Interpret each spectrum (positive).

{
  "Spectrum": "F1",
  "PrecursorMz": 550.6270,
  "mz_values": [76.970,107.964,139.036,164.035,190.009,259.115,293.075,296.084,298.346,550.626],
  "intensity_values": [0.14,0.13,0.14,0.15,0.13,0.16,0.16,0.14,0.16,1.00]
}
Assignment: Best ion formula, uncertain: C38H80N+. Some main peaks are unassigned, so the spectrum may be mixed. Eluted at 11.4 min.

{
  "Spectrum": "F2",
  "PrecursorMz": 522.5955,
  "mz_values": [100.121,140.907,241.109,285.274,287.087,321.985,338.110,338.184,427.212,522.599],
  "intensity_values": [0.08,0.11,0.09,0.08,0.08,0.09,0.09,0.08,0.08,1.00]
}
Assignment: Best ion formula, uncertain: C36H76N+. Eluted at 10.6 min.

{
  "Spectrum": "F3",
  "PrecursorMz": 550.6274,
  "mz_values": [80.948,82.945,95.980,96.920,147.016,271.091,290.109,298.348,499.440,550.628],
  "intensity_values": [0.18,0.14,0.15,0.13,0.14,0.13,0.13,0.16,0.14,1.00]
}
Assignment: Best ion formula, uncertain: C38H80N+. Some main peaks are unassigned, so the spectrum may be mixed. Eluted at 12.2 min.

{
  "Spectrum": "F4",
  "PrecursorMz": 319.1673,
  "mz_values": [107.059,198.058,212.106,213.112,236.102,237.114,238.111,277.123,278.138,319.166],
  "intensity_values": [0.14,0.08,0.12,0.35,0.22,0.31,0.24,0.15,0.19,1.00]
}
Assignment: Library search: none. Ranked ion formulas (unconfirmed): C17H23N2O4+ (63% of fragment height). Eluted at 13.1 min.

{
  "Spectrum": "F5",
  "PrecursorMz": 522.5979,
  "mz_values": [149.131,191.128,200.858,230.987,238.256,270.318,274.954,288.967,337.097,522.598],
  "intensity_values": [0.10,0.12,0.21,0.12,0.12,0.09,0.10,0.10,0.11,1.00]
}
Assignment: Best ion formula, uncertain: C36H76N+. Eluted at 10.6 min.

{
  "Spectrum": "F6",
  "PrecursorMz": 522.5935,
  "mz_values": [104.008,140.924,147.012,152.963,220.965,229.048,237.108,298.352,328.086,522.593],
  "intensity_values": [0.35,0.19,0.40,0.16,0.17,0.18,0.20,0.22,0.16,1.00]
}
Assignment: Best ion formula, uncertain: C36H76N+. This scan alone may not settle the call. Some main peaks are unassigned, so the spectrum may be mixed. Eluted at 10.8 min.

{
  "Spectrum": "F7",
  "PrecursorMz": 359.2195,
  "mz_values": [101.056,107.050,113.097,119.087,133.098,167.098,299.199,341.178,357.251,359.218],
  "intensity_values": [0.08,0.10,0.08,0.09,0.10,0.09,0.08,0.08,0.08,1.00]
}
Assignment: Best ion formula, uncertain: C20H32NaO4+. Eluted at 5.6 min.

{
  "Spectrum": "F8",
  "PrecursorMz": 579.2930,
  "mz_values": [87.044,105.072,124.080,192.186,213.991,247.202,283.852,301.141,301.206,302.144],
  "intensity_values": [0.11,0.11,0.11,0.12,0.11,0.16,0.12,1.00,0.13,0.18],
  "ion": ["C4H7O2+","","","","","C15H28NaO+","","","",""]
}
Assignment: Best ion formula, uncertain: C32H44NaO8+. Eluted at 6.7 min.

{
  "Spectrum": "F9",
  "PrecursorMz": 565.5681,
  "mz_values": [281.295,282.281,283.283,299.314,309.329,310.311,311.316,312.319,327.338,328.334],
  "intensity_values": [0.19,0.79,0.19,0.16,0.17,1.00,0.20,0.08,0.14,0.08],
  "ion": ["C18H37N2+","C18H36NO+","","","","C20H40NO+","","","C20H43N2O+",""]
}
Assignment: Best ion formula, uncertain: C36H73N2O2+. Eluted at 10.6 min.
Ranked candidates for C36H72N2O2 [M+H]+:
N-[2-(hexadecanoylamino)ethyl]octadecanamide, CCCCCCCCCCCCCCCCCC(=O)NCCNC(=O)CCCCCCCCCCCCCCC, p=0.20
N-[4-(hexadecanoylamino)butyl]hexadecanamide, CCCCCCCCCCCCCCCC(=O)NCCCCNC(=O)CCCCCCCCCCCCCCC, p=0.05
other, p=0.75

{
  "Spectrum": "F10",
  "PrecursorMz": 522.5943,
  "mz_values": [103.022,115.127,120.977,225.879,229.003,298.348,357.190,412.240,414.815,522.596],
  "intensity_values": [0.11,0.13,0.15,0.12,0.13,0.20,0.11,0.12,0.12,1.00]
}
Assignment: Best ion formula, uncertain: C36H76N+. This scan alone may not settle the call. Some main peaks are unassigned, so the spectrum may be mixed. Eluted at 10.7 min.

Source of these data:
Source: Porites
Mass spectrometer: maXis
Study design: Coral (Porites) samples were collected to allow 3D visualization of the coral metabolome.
Sample metadata: material: coral tissue
Project: 3D Coral Metabolomics
